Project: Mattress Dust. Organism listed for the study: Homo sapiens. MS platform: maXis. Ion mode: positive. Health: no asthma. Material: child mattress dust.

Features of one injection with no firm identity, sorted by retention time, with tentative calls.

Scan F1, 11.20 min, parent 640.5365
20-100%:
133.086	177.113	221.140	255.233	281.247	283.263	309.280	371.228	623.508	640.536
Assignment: Ion formula probably C34H74NO9+. Confidence 0.85.
Annotated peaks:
- 640.536: C34H74NO9+ precursor
- 623.508: C34H71O9+
- 371.228: C16H35O9+
- 309.280: C20H37O2+
- 283.263: C18H35O2+
- 281.247: C18H33O2+
- 255.233: C16H31O2+

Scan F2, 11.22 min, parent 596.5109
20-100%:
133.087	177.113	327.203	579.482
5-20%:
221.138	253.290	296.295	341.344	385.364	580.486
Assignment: [M+NH4]+ of C32H66O8; a weak lead is CCCCCCCCCCCCCCCCCCOCCOCCOCCOCCOCCOCCOCCO or something close to it. Confidence 0.52.
Possible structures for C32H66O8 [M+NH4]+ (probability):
- CCCCCCCCCCCCCCCCCCOCCOCCOCCOCCOCCOCCOCCO: 52%
- something else: 48%
Annotated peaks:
- 579.482: C32H67O8+
- 327.203: C14H31O8+
- 296.295: C19H38NO+
- 253.290: C18H37+

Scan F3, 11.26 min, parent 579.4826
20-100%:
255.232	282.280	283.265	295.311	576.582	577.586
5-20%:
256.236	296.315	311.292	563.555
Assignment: The ion is C32H67O8+. This ion alone may not settle the call. Some main peaks are unassigned, so the spectrum may be mixed.

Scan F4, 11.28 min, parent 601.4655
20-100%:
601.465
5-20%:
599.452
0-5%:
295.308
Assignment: The ion is C32H66NaO8+. This ion alone may not settle the call.

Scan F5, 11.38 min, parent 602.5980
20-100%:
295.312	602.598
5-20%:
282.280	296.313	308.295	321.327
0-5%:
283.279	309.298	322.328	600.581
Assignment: Ion formula probably C39H76N3O+. Confidence 0.62.
Possible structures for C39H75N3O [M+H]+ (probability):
- CCCCCCCCC=CCCCCCCCC(=O)NC(C)N1CCN=C1CCCCCCCCCCCCCCCC (in silico): 19%
- something else: 81%
Annotated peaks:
- 602.598: C39H76N3O+ precursor
- 321.327: C21H41N2+
- 308.295: C20H38NO+
- 295.312: C19H39N2+
- 282.280: C18H36NO+

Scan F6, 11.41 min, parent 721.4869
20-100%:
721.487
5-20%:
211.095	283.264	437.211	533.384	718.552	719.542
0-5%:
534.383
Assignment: Ion formula probably C39H70NaO10+.
Annotated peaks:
- 721.487: C39H70NaO10+ precursor
- 437.211: C21H34NaO8+
- 283.264: C18H35O2+

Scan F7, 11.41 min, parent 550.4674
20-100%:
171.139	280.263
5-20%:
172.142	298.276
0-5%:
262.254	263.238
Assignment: Ranked ion formulas (unconfirmed): C30H64NO7+, score 0.61; C37H60NO2+, score 0.15. Under C30H64NO7+: main product ions: 298.276 C18H36NO2+, 280.263 C18H34NO+, 263.238 C18H31O+, 262.254 C18H32N+, 171.139 C10H19O2+.

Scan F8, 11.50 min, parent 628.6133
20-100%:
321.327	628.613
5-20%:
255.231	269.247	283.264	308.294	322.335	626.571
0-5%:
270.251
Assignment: [M]+ of C41H78N3O; a weak lead is CCCCCCCCC=CCCCCCCCC(=O)NCC[N+]1(C)CCN=C1CCCCCCCC=CCCCCCCCC or something close to it. Confidence 0.58.
Possible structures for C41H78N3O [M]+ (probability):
- CCCCCCCCC=CCCCCCCCC(=O)NCC[N+]1(C)CCN=C1CCCCCCCC=CCCCCCCCC: 58%
- something else: 42%
Annotated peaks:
- 628.613: C41H78N3O+ precursor
- 321.327: C21H41N2+
- 308.294: C20H38NO+

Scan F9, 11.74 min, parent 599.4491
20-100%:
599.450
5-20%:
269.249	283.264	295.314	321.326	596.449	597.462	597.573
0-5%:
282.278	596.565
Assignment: Ion formula probably C32H64NaO8+. This ion alone may not settle the call.

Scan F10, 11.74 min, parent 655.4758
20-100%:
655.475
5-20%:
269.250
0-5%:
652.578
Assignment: Ion formula probably C37H67O9+.
Annotated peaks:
- 655.475: C37H67O9+ precursor
- 269.250: C17H33O2+

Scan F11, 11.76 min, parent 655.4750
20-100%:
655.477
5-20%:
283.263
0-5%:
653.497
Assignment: Ion formula probably C37H67O9+.
Annotated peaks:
- 655.477: C37H67O9+ precursor
- 283.263: C18H35O2+

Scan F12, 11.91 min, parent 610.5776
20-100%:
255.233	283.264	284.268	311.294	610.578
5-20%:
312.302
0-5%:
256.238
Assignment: Ion formula probably C38H76NO4+. Confidence 0.82.
Possible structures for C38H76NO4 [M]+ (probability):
- bis(2-hexadecanoyloxyethyl)-dimethylazanium, CCCCCCCCCCCCCCCC(=O)OCC[N+](C)(C)CCOC(=O)CCCCCCCCCCCCCCC: 36%
- something else: 64%
Annotated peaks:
- 610.578: C38H76NO4+ precursor
- 311.294: C20H39O2+
- 283.264: C18H35O2+
- 255.233: C16H31O2+

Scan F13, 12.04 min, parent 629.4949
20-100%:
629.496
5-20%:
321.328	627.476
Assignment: Ion formula probably C38H70KO4+. This ion alone may not settle the call.

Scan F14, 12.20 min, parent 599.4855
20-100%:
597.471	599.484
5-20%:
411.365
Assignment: Ion formula probably C35H67O7+.

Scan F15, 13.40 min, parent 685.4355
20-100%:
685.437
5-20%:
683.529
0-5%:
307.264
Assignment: The ion is C42H63NaO4P+. This ion alone may not settle the call.

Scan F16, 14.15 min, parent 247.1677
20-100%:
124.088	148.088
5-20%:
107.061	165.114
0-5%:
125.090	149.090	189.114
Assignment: Ion formula probably C12H19N6+. Confidence 0.74.
Annotated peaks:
- 189.114: C10H13N4+
- 165.114: C8H13N4+
- 148.088: C8H10N3+
- 124.088: C6H10N3+
- 107.061: C6H7N2+
